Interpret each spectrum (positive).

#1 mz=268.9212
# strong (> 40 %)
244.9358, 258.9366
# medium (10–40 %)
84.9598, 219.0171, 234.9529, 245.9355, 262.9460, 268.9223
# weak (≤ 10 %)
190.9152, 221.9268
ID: Reads as inorganic or metal-containing ion. Estimated probability 0.80. RT 0.2 min.

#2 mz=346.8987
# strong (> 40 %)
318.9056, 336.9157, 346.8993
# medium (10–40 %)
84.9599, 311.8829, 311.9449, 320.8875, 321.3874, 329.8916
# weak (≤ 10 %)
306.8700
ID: Reads as inorganic or metal-containing ion. Estimated probability 0.80. RT 0.2 min.

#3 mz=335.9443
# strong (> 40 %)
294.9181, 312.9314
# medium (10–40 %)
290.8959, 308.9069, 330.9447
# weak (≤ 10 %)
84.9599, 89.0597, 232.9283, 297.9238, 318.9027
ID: Reads as inorganic or metal-containing ion. Estimated probability 0.80. RT 0.2 min.

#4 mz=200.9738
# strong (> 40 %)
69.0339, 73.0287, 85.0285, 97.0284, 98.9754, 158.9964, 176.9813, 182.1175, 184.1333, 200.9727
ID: Unknown. RT 0.2 min.

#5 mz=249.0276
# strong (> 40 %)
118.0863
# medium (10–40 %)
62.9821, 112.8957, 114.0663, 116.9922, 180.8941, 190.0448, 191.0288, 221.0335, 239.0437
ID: Reads as inorganic or metal-containing ion. A better scan would help confirm this. Estimated probability 0.78. RT 0.3 min.

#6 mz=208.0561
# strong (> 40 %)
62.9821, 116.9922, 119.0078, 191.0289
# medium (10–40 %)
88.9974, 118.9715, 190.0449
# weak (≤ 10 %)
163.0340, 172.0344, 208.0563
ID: Neutral losses: NH3 to 191.0289, H2O to 190.0449, C3H9NO2 to 116.9922. RT 0.3 min.

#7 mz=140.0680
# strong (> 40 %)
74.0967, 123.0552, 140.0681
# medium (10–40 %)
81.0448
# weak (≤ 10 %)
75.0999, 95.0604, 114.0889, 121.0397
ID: By mass alone: 95.0604 C5H7N2+, 81.0448 C4H5N2+. RT 0.3 min.

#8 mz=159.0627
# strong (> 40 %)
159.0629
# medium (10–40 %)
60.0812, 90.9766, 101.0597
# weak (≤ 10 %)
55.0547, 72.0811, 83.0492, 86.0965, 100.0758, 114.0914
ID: Not annotated. RT 0.3 min.

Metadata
Sample origin: Homo sapiens
MS platform: Q Exactive
Study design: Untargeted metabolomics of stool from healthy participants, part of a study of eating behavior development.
Method: C18 RP-UHPLC, Q Exactive, positive mode
Extract: ethanol-water (9:1)
Material: stool
Clinical group: healthy
Dataset: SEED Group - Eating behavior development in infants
